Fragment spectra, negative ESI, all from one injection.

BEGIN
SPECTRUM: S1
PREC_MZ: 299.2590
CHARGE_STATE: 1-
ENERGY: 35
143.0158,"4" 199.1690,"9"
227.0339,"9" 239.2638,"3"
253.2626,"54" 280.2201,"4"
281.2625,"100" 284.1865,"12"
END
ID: Tentative composition C18H35O3-. Some main peaks are unassigned, so the spectrum may be mixed. Eluted at 100.4 min.

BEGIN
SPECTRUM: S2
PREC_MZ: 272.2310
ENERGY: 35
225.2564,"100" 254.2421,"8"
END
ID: Tentative composition C16H31O3-. What was isolated is the M+1 isotope of that ion. Eluted at 100.6 min.

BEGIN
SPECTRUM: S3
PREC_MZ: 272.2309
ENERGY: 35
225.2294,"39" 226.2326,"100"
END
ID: Tentative composition C16H31O3-. What was isolated is the M+1 isotope of that ion. Eluted at 100.7 min.

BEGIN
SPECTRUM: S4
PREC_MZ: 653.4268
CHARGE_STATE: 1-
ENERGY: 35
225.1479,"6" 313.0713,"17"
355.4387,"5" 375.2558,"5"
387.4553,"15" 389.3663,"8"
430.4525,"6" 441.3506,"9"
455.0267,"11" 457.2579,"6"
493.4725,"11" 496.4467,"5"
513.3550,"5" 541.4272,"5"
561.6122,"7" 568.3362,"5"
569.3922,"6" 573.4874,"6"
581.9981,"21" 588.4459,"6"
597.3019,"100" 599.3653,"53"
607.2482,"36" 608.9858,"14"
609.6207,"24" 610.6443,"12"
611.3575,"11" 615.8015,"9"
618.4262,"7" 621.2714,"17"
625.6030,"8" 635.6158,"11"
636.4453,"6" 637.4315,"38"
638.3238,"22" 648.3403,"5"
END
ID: Tentative composition C36H61O10-. Some main peaks are unassigned, so the spectrum may be mixed. Eluted at 100.7 min.

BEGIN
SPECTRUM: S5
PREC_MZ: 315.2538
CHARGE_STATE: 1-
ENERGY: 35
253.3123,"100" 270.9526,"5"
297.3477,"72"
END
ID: Tentative composition C18H35O4-. Some main peaks are unassigned, so the spectrum may be mixed. Eluted at 100.7 min.

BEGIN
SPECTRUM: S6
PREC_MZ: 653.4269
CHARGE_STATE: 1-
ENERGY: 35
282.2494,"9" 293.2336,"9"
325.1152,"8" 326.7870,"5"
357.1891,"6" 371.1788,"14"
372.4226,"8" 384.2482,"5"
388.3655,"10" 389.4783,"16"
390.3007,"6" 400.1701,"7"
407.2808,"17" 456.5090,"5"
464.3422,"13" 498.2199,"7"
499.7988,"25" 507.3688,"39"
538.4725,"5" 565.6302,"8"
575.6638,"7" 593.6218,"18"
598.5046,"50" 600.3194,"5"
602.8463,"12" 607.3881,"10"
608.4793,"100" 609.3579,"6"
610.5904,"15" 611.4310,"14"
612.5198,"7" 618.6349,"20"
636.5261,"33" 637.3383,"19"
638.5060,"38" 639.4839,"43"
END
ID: Tentative composition C36H61O10-. Some main peaks are unassigned, so the spectrum may be mixed. Eluted at 100.8 min.

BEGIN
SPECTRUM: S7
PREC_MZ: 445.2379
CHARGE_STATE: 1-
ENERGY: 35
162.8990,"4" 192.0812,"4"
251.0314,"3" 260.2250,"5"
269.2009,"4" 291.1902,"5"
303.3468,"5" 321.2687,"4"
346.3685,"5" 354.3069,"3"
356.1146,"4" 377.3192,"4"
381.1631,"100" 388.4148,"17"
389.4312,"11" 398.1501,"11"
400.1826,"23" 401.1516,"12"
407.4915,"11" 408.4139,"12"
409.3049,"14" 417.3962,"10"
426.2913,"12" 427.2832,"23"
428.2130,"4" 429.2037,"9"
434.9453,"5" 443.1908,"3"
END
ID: Candidate ion formulas, none certain: C21H37N2O6S- 0.25. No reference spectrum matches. Eluted at 100.8 min.

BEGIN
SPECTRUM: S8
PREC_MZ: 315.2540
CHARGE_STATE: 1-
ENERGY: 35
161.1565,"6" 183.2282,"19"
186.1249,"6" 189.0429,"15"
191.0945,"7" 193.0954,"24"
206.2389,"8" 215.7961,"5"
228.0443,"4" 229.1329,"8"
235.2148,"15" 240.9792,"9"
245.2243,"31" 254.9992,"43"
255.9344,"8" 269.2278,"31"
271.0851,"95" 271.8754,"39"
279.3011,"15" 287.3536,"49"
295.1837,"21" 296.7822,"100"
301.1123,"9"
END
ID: Tentative composition C18H35O4-. Some main peaks are unassigned, so the spectrum may be mixed. Eluted at 100.8 min.

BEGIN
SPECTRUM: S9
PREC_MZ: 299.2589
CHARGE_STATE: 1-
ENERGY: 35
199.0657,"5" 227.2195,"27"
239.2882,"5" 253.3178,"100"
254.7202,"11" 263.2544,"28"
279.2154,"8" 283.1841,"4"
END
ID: Tentative composition C18H35O3-. Some main peaks are unassigned, so the spectrum may be mixed. Eluted at 100.9 min.

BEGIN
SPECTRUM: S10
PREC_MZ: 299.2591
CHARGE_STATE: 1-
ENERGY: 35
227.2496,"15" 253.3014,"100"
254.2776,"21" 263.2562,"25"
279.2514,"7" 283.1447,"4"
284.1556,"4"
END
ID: Ion formula C18H35O3-; adduct and structure open. Some main peaks are unassigned, so the spectrum may be mixed. Eluted at 101.0 min.

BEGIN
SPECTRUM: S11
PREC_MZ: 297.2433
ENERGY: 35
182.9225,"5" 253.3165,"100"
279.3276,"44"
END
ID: Tentative composition C18H33O3-. A better scan would help confirm this. Some main peaks are unassigned, so the spectrum may be mixed. Eluted at 101.1 min.

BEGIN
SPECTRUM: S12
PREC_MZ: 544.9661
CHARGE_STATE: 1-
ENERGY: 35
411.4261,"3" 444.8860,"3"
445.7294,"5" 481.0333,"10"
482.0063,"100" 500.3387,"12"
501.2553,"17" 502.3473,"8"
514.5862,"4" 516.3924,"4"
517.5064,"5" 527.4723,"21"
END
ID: Likely inorganic or metal-containing ion. A better scan would help confirm this. Eluted at 101.1 min.

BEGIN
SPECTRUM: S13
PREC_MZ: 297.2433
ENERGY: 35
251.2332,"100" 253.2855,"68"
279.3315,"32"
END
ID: Tentative composition C18H33O3-. Some main peaks are unassigned, so the spectrum may be mixed. Eluted at 101.1 min.

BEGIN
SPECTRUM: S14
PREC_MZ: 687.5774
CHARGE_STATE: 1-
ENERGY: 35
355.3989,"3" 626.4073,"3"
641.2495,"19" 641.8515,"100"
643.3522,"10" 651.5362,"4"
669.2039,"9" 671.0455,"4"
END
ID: Tentative composition C40H79O8-. Some main peaks are unassigned, so the spectrum may be mixed. Eluted at 101.1 min.

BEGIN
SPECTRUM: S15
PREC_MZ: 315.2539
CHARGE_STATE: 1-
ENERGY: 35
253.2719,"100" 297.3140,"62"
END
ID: Tentative composition C18H35O4-. Some main peaks are unassigned, so the spectrum may be mixed. Eluted at 101.3 min.

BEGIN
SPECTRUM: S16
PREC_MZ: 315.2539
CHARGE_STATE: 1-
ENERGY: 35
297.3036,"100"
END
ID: Tentative composition C18H35O4-. A better scan would help confirm this. Some main peaks are unassigned, so the spectrum may be mixed. Eluted at 101.4 min.

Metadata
Listed for the study as a whole: Petroselinum crispum, blank sample
Acquired on: LTQ-FT (Thermo Fisher Scientific)
Sample metadata: tissue: root; organism: Petroselinum crispum; cultivar: Paramount
Data set: LC-MS analysis of parsley
Repository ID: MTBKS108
